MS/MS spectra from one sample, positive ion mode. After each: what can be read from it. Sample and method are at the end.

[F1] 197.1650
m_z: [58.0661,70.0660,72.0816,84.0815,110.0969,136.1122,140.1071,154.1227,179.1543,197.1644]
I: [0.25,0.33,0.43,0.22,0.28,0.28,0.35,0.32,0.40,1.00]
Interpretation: Neutral losses: H2O to 179.1543. Fragments with one fitting formula: 136.1122 C9H14N+, 110.0969 C7H12N+, 84.0815 C5H10N+, 72.0816 C4H10N+, 70.0660 C4H8N+, 58.0661 C3H8N+. Possible markers: 84.0815 (lysine or pipecolate immonium), 70.0660 (proline immonium). Retention time: 1163 s. Energy setting: 40.

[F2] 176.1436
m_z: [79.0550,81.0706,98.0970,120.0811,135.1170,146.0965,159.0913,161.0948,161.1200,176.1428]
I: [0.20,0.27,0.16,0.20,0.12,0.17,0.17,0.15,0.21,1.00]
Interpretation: Neutral losses: C6H6 to 98.0970. Fragments with one fitting formula: 135.1170 C10H15+, 98.0970 C6H12N+, 81.0706 C6H9+, 79.0550 C6H7+. The spectrum may be mixed. Retention time: 1164 s. Energy setting: 40.

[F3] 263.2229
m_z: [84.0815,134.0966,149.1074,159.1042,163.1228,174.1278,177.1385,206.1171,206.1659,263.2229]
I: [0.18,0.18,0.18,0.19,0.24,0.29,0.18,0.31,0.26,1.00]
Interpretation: Fragments with one fitting formula: 84.0815 C5H10N+. Possible markers: 84.0815 (lysine or pipecolate immonium). The spectrum may be mixed. Retention time: 1164 s. Energy setting: 40.

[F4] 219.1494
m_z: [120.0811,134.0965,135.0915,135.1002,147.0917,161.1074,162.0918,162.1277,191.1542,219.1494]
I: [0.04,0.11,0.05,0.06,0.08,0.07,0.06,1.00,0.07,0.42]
annotation: [null,null,null,null,"C9H11N2+","C10H13N2+","C10H12NO+","C11H16N+",null,"C13H19N2O+ (precursor)"]
Interpretation: Ion formula probably C13H19N2O+. This ion alone may not settle the call. The spectrum may be mixed. Retention time: 1164 s. Energy setting: 40.

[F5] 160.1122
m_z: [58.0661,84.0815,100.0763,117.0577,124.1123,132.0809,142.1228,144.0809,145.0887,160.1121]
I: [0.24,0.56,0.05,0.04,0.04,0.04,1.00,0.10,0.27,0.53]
annotation: ["C3H8N+","C5H10N+",null,null,null,null,null,"C10H10N+","C10H11N+•","C11H14N+ (precursor)"]
Interpretation: Likely formula C11H13N ([M+H]+, ion C11H14N+). The spectrum may be mixed. Retention time: 1164 s. Energy setting: 40.

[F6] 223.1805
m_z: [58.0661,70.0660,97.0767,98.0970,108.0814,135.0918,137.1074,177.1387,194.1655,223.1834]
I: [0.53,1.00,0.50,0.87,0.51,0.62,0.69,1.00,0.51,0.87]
annotation: ["C3H8N+","C4H8N+","C5H9N2+","C6H12N+","C7H10N+",null,"C8H13N2+","C11H17N2+",null,"C13H23N2O+ (precursor)"]
Interpretation: Ion formula probably C13H23N2O+. This ion alone may not settle the call. The spectrum may be mixed. Retention time: 1164 s. Energy setting: 40.

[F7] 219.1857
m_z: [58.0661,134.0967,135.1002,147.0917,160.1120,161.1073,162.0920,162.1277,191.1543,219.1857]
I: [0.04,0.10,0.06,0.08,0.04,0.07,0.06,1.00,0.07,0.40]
annotation: ["C3H8N+",null,null,"C9H11N2+","C11H14N+","C10H13N2+",null,"C11H16N+","C12H19N2+","C14H23N2+ (precursor)"]
Interpretation: Ion formula probably C14H23N2+. The call may need more than this one scan. The spectrum may be mixed. Retention time: 1164 s. Energy setting: 40.

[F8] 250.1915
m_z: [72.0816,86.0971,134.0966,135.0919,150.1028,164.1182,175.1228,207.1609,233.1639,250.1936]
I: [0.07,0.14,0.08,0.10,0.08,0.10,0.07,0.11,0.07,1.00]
annotation: ["C4H10N+","C5H12N+",null,null,"C8H12N3+","C9H14N3+",null,null,null,"C14H24N3O+ (precursor)"]
Interpretation: Ion formula probably C14H24N3O+. This ion alone may not settle the call. Retention time: 1165 s. Energy setting: 40.

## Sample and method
Organism: Mus musculus
Instrument: Thermo Q Exactive Plus Orbitrap
Run details: time: 8 weeks post-surgery; genotype: Fgf21 floxed control (wild type); material: heart; treatment: transverse aortic constriction; method: positive ion mode, reversed phase C18; chromatography: Reversed phase; ACQUITY UPLC CSH C18 (100 x 2.1mm,1.7um)
Data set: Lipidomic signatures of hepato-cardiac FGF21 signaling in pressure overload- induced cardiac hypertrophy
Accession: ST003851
